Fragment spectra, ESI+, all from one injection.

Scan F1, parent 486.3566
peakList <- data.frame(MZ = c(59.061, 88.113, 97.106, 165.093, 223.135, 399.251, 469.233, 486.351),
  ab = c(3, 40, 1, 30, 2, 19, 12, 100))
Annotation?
Fragments with one fitting formula: 88.113 C5H14N+, 59.061 C2H7N2+. Retention 7.5 min.

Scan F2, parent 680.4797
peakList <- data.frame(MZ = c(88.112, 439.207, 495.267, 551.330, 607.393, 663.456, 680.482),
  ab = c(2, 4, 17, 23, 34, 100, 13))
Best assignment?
[M+NH4]+ of C42H63O4P, probably Tris(2,4-di-tert-butylphenyl)phosphate, CC(C)(C)c1ccc(OP(=O)(Oc2ccc(C(C)(C)C)cc2C(C)(C)C)Oc2ccc(C(C)(C)C)cc2C(C)(C)C)c(C(C)(C)C)c1. Class: Organic phosphoric acids and derivatives. Estimated probability 0.73. Retention 7.5 min.
Peak assignments: 495.267: C30H40O4P+; 551.330: C34H48O4P+; 607.393: C38H56O4P+ (loss of C4H11N); 663.456: C42H64O4P+ (loss of NH3); 680.482: precursor
Structure candidates for C42H63O4P [M+NH4]+, most likely first: 0.73 Tris(2,4-di-tert-butylphenyl)phosphate, CC(C)(C)c1ccc(OP(=O)(Oc2ccc(C(C)(C)C)cc2C(C)(C)C)Oc2ccc(C(C)(C)C)cc2C(C)(C)C)c(C(C)(C)C)c1; 0.04 tris(3,5-ditert-butylphenyl) phosphate, CC(C)(C)c1cc(OP(=O)(Oc2cc(C(C)(C)C)cc(C(C)(C)C)c2)Oc2cc(C(C)(C)C)cc(C(C)(C)C)c2)cc(C(C)(C)C)c1; 0.23 other

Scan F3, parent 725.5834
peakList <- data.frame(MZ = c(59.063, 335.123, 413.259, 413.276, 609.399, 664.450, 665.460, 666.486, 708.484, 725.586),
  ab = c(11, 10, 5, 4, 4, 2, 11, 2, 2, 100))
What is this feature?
Composition C45H77N2O5+; not identified further. This ion alone may not settle the call. Retention 7.5 min.

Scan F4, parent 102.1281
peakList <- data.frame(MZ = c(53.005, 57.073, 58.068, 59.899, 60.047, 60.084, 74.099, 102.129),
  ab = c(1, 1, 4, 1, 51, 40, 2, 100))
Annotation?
Tentative composition C6H16N+. Retention 7.6 min.

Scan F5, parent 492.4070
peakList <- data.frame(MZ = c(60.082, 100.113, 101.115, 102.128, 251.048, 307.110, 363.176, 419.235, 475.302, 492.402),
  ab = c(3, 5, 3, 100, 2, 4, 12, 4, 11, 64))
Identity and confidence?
Tentative formulas, best first: C30H54NO4+ (score 0.35, explains 47%). Fragments with one fitting formula: 102.128 C6H16N+. Retention 7.6 min.

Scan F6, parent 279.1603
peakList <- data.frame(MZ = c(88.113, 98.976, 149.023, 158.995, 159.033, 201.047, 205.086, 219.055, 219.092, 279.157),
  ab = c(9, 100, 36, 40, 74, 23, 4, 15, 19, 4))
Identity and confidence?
Probably not a sample metabolite as such: calcium adduct ion, CaC10H27N2O4+. Estimated probability 0.73. Retention 7.6 min.

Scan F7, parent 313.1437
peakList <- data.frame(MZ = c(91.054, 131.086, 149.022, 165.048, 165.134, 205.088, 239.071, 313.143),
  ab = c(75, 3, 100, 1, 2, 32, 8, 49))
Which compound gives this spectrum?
[M+H]+ of C19H20O4; probably Benzyl butyl phthalate, CCCCOC(=O)c1ccccc1C(=O)OCc1ccccc1 or a near isomer. Estimated probability 0.81. Retention 7.6 min.
Peak assignments: 91.054: C7H7+; 149.022: C8H5O3+; 239.071: C15H11O3+ (loss of C4H10O); 313.143: precursor
Structure candidates for C19H20O4 [M+H]+, most likely first: 0.45 Benzyl butyl phthalate, CCCCOC(=O)c1ccccc1C(=O)OCc1ccccc1; 0.55 other

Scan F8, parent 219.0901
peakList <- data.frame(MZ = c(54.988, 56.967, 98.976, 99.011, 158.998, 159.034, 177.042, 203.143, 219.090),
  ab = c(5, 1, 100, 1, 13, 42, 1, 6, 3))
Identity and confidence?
Likely metal adduct ion. Estimated probability 0.71. Retention 7.7 min.

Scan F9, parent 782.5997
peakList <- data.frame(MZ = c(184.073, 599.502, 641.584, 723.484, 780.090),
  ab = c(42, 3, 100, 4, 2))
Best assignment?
Tentative composition C45H83NO7P+. The selected precursor is its M+2 isotope peak. Estimated probability 0.56. Retention 7.7 min.

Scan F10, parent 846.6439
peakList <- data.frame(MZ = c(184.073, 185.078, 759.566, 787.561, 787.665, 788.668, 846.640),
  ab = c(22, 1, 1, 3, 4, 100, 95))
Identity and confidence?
Tentative composition C50H89NO7P+. A better scan would help confirm this. Retention 7.7 min.

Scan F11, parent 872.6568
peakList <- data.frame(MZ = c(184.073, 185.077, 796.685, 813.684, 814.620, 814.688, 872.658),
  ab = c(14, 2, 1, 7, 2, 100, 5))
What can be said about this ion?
Tentative composition C50H92NNaO7P+. Some main peaks are unassigned, so the spectrum may be mixed. Retention 7.7 min.

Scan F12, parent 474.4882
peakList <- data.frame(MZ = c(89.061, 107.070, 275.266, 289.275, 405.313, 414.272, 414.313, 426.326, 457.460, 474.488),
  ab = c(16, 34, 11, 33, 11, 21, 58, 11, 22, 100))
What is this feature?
Losses from the precursor: NH3 to 457.460. Fragments with one fitting formula: 107.070 C4H11O3+. Retention 7.7 min.

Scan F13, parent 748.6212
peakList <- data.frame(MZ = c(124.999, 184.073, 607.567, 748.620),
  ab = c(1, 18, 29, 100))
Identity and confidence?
A weak lead: PC O-34:0, C42H86NO7P, [M+H]+. Estimated probability 0.58. Retention 7.7 min.
Peak assignments: 184.073: C5H15NO4P+; 607.567: C39H75O4+; 748.620: precursor

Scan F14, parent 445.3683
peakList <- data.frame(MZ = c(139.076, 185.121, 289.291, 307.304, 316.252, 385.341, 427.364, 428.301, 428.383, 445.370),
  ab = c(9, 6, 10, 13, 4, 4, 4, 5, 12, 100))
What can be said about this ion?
Tentative composition C29H49O3+. This spectrum alone may not be enough to confirm it. Retention 7.8 min.

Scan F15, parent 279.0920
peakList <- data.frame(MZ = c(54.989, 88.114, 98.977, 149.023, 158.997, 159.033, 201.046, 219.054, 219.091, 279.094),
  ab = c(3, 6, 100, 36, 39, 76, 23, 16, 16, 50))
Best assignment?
Likely metal adduct ion. Estimated probability 0.56. Retention 7.8 min.

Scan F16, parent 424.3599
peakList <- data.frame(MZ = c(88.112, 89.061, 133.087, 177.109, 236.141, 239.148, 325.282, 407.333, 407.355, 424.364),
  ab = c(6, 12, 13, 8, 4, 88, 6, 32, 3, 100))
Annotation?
Losses from the precursor: NH3 to 407.333. Fragments with one fitting formula: 89.061 C4H9O2+, 88.112 C5H14N+. Retention 7.8 min.

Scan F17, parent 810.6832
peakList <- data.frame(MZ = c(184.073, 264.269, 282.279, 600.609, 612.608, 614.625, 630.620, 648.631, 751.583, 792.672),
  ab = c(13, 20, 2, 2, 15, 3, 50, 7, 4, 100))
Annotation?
A weak lead: HexCer 42:2;O2, C48H91NO8, [M+H]+. Estimated probability 0.55. Retention 7.8 min.
Peak assignments: 184.073: C9H12O4+•; 264.269: C18H34N+; 612.608: C42H78NO+; 630.620: C42H80NO2+; 648.631: C42H82NO3+; 792.672: C48H90NO7+ (loss of H2O)

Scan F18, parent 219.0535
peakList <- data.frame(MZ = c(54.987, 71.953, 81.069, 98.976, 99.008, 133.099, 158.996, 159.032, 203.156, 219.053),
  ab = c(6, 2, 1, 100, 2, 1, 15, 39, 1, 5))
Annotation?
Likely metal adduct ion. Estimated probability 0.60. Retention 7.9 min.

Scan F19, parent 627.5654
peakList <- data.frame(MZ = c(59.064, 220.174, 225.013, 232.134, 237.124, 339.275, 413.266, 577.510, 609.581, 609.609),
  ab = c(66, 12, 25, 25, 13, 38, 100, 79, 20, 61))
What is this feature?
Tentative composition C37H75N2O5+. This ion alone may not settle the call. Retention 7.9 min.

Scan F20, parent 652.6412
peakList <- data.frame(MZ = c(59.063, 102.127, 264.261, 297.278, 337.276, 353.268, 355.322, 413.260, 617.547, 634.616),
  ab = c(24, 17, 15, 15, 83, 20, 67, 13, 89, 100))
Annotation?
Fragments with one fitting formula: 102.127 C6H16N+. Retention 8.0 min.

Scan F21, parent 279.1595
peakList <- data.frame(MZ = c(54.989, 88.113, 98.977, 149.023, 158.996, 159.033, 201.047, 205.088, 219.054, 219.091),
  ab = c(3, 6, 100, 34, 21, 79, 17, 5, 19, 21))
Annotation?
Probably not a sample metabolite as such: calcium adduct ion, CaC10H27N2O4+. Estimated probability 0.73. Retention 8.0 min.

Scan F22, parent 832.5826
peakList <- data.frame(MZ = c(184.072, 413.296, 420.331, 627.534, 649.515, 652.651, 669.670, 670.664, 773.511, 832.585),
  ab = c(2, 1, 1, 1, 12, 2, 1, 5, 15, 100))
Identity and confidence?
C46H84NNaO8P+; most likely C46H84NO8P as [M+Na]+. No structure assigned. Class: Glycerophospholipids. Estimated probability 0.78. Retention 8.0 min.
Peak assignments: 773.511: C43H75NaO8P+ (loss of C3H9N); 832.585: precursor

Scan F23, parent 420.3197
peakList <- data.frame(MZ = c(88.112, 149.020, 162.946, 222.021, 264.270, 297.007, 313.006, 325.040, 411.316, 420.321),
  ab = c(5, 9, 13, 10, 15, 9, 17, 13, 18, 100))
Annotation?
Fragments with one fitting formula: 88.112 C5H14N+. Retention 8.0 min.

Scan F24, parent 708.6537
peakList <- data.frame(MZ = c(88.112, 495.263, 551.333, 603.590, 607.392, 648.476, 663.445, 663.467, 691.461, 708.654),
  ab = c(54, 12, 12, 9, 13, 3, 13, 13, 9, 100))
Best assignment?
Tentative formulas, best first: C44H86NO5+ (score 0.12, explains 28%). Fragments with one fitting formula: 88.112 C5H14N+. Retention 8.0 min.

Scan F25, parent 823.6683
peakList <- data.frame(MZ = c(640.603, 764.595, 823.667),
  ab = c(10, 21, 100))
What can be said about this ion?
Lipid SM 41:1;O2 (C46H93N2O6P, [M+Na]+); chains and positions are not fixed. Estimated probability 0.95. Retention 8.1 min.
Peak assignments: 764.595: C43H84NNaO6P+ (loss of C3H9N); 823.667: precursor

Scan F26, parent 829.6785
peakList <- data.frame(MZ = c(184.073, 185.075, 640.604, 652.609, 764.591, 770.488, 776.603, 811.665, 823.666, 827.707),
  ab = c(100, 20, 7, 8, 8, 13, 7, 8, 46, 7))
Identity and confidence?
Tentative composition C47H94N2O7P+. Retention 8.1 min.
Peak assignments: 184.073: C5H15NO4P+; 811.665: C47H92N2O6P+ (loss of H2O)

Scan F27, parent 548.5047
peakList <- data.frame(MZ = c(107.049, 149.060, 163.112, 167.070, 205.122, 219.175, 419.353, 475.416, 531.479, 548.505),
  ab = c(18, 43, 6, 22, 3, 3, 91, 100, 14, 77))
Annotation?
[M+NH4]+ of C35H62O3; probably Irganox 1076, CCCCCCCCCCCCCCCCCCOC(=O)CCc1cc(C(C)(C)C)c(O)c(C(C)(C)C)c1 or a near isomer. Class: Fatty Acyls. Estimated probability 0.87. Retention 8.1 min.
Peak assignments: 107.049: C7H7O+; 149.060: C9H9O2+; 163.112: C11H15O+; 167.070: C9H11O3+; 419.353: C27H47O3+; 475.416: C31H55O3+ (loss of C4H11N); 531.479: C35H63O3+ (loss of NH3); 548.505: precursor
Structure candidates for C35H62O3 [M+NH4]+, most likely first: 0.43 Irganox 1076, CCCCCCCCCCCCCCCCCCOC(=O)CCc1cc(C(C)(C)C)c(O)c(C(C)(C)C)c1; 0.03 octadecyl 3-(2,3-ditert-butyl-4-hydroxyphenyl)propanoate, CCCCCCCCCCCCCCCCCCOC(=O)CCc1ccc(O)c(C(C)(C)C)c1C(C)(C)C; 0.54 other

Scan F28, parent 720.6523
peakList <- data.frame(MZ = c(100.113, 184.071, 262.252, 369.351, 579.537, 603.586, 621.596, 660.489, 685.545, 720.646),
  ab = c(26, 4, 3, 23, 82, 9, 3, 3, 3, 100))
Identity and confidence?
Tentative composition C45H86NO5+. A better scan would help confirm this. Estimated probability 0.77. Retention 8.1 min.
Peak assignments: 100.113: C6H14N+; 369.351: C27H45+; 579.537: C37H71O4+; 603.586: C44H75+; 720.646: precursor
Structure candidates for C45H85NO5 [M+H]+, most likely first: 0.18 CCCCCCCCC=CCCCCCCCC(=O)OCC(COCCN(CC)CC)OC(=O)CCCCCCCC=CCCCCCCCC; 0.82 other

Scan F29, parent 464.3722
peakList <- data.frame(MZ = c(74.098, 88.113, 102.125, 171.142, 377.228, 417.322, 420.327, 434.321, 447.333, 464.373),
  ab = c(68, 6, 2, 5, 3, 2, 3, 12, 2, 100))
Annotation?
Tentative composition C28H50NO4+. A better scan would help confirm this. Retention 8.1 min.

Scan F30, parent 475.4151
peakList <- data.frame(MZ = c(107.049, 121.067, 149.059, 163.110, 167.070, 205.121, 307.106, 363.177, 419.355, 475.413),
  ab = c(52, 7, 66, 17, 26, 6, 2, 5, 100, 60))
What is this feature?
C31H55O3+; most likely C31H54O3 as [M+H]+. No structure assigned. Class: Fatty Acyls. A better scan would help confirm this. Estimated probability 0.91. Retention 8.2 min.
Peak assignments: 107.049: C7H7O+; 149.059: C9H9O2+; 167.070: C9H11O3+; 475.413: precursor
Structure candidates for C31H54O3 [M+H]+, most likely first: 0.41 octadecyl 3-(3-tert-butyl-4-hydroxyphenyl)propanoate, CCCCCCCCCCCCCCCCCCOC(=O)CCc1ccc(O)c(C(C)(C)C)c1; 0.09 tetradecyl 3-(3,5-ditert-butyl-4-hydroxyphenyl)propanoate, CCCCCCCCCCCCCCOC(=O)CCc1cc(C(C)(C)C)c(O)c(C(C)(C)C)c1; 0.06 octadecyl 3-(3-butan-2-yl-4-hydroxyphenyl)propanoate, CCCCCCCCCCCCCCCCCCOC(=O)CCc1ccc(O)c(C(C)CC)c1; 0.05 octadecyl 3-(2-tert-butyl-4-hydroxyphenyl)propanoate, CCCCCCCCCCCCCCCCCCOC(=O)CCc1ccc(O)cc1C(C)(C)C; 0.03 CC(C)CCCCCCCCCCCOC(=O)CCc1cc(C(C)(C)C)c(O)c(C(C)(C)C)c1; 0.36 other

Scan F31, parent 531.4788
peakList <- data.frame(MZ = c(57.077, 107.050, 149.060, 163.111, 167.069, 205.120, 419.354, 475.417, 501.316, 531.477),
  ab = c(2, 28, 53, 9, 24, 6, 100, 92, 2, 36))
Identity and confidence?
[M+H]+ of C35H62O3; probably Irganox 1076, CCCCCCCCCCCCCCCCCCOC(=O)CCc1cc(C(C)(C)C)c(O)c(C(C)(C)C)c1 or a near isomer. Estimated probability 0.77. Retention 8.2 min.
Peak assignments: 107.050: C7H7O+; 149.060: C9H9O2+; 163.111: C11H15O+; 419.354: C27H47O3+; 475.417: C31H55O3+ (loss of C4H8); 531.477: precursor
Structure candidates for C35H62O3 [M+H]+, most likely first: 0.77 Irganox 1076, CCCCCCCCCCCCCCCCCCOC(=O)CCc1cc(C(C)(C)C)c(O)c(C(C)(C)C)c1; 0.23 other

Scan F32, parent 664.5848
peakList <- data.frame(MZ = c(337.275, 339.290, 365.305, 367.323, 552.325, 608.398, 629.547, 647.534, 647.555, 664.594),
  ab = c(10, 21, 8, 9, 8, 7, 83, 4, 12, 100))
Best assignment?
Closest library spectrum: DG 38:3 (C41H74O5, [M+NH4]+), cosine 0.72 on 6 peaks; too weak to name it. Tentative formulas, best first: C41H78NO5+ (score 0.33, explains 50%); C39H79NNaO5+ (score 0.13, explains 57%). Losses from the precursor: NH3 to 647.555, H2O + NH3 to 629.547. Retention 8.2 min.

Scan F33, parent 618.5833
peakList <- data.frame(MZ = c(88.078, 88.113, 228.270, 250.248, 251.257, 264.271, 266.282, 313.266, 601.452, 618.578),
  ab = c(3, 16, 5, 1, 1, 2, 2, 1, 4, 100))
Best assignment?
Tentative composition C38H77NNaO3+. This ion alone may not settle the call. Retention 8.2 min.

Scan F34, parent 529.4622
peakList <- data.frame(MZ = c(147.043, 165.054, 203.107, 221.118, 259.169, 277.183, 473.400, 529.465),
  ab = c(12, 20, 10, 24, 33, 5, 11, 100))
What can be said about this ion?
[M+H]+ of C35H60O3; a weak lead is CCCCCCCCCCCCCCCCCCOC(=O)C=Cc1cc(C(C)(C)C)c(O)c(C(C)(C)C)c1 or something close to it. Estimated probability 0.67. Retention 8.3 min.
Peak assignments: 147.043: C9H7O2+; 165.054: C9H9O3+; 203.107: C13H15O2+; 221.118: C13H17O3+; 259.169: C17H23O2+; 473.400: C31H53O3+ (loss of C4H8); 529.465: precursor
Structure candidates for C35H60O3 [M+H]+, most likely first: 0.67 CCCCCCCCCCCCCCCCCCOC(=O)C=Cc1cc(C(C)(C)C)c(O)c(C(C)(C)C)c1; 0.33 other

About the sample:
Source: Rattus norvegicus
Material: plasma
Treatment: untrained control
Sex: Female
Strain: high responder to training (HRT)
Time: 106 week of age
Method: RP LC-QTOF
Project: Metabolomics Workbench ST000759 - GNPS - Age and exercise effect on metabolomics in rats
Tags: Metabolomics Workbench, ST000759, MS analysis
